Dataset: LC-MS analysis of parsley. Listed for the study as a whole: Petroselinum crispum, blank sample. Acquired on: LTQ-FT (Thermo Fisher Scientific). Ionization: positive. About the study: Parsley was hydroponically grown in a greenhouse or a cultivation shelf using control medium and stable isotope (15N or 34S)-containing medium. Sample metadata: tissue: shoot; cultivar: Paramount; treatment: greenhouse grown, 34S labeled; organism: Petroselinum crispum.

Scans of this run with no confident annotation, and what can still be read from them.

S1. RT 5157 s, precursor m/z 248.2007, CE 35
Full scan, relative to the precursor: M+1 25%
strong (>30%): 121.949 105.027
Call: The ion is C16H26NO+. This scan alone may not settle the call. Some main peaks are unassigned, so the spectrum may be mixed.

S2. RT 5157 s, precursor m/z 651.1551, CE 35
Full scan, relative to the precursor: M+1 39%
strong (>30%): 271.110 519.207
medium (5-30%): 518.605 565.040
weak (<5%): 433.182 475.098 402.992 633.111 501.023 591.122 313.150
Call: The ion is C29H31O17+. This scan alone may not settle the call.

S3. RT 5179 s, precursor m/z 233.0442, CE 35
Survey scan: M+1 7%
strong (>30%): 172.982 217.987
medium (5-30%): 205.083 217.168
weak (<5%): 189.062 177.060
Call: The ion is C12H9O5+. This scan alone may not settle the call. Some main peaks are unassigned, so the spectrum may be mixed.

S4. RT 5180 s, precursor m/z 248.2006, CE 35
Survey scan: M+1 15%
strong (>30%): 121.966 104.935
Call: The ion is C16H26NO+. This scan alone may not settle the call. Some main peaks are unassigned, so the spectrum may be mixed.

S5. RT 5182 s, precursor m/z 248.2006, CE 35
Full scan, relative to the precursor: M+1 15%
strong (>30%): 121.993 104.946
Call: The ion is C16H26NO+. This scan alone may not settle the call. Some main peaks are unassigned, so the spectrum may be mixed.

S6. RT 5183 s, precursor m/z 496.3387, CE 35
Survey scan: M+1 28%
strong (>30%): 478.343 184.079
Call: Tentative composition C24H51NO7P+. This scan alone may not settle the call. Some main peaks are unassigned, so the spectrum may be mixed.

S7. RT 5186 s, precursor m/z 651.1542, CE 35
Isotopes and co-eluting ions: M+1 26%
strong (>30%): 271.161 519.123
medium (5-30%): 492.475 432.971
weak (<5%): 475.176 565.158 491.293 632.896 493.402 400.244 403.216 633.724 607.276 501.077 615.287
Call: The ion is C29H31O17+. This scan alone may not settle the call. Some main peaks are unassigned, so the spectrum may be mixed.

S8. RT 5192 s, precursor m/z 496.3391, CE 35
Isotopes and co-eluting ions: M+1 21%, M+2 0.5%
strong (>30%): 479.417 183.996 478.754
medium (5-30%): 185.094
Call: Tentative composition C24H51NO7P+. Some main peaks are unassigned, so the spectrum may be mixed.

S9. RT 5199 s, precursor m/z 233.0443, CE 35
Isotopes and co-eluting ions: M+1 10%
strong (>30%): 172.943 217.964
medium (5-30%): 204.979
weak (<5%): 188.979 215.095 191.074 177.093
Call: Likely inorganic or metal-containing ion. (p = 0.65)

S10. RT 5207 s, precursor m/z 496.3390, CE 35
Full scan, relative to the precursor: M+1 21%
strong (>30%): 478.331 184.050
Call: The ion is C24H51NO7P+. This scan alone may not settle the call. (p = 0.97).
Fragment ions: 478.331 C24H49NO6P+ (loss of H2O)

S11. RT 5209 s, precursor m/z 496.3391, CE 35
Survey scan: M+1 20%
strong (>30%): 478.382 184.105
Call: Tentative composition C24H51NO7P+. Some main peaks are unassigned, so the spectrum may be mixed.

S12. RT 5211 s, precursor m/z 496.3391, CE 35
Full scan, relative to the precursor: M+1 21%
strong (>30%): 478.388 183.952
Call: The ion is C24H51NO7P+. This scan alone may not settle the call. Some main peaks are unassigned, so the spectrum may be mixed.

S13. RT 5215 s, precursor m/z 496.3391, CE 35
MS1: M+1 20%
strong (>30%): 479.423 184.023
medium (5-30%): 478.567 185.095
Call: Tentative composition C24H51NO7P+. This scan alone may not settle the call. Some main peaks are unassigned, so the spectrum may be mixed.

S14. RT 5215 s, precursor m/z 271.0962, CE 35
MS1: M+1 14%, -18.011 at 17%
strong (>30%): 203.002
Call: The ion is C16H15O4+. This scan alone may not settle the call. Some main peaks are unassigned, so the spectrum may be mixed.

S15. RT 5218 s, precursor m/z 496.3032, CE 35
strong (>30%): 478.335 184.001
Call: Tentative composition C23H47NO8P+. This scan alone may not settle the call. Some main peaks are unassigned, so the spectrum may be mixed. The spectrum may be mixed.
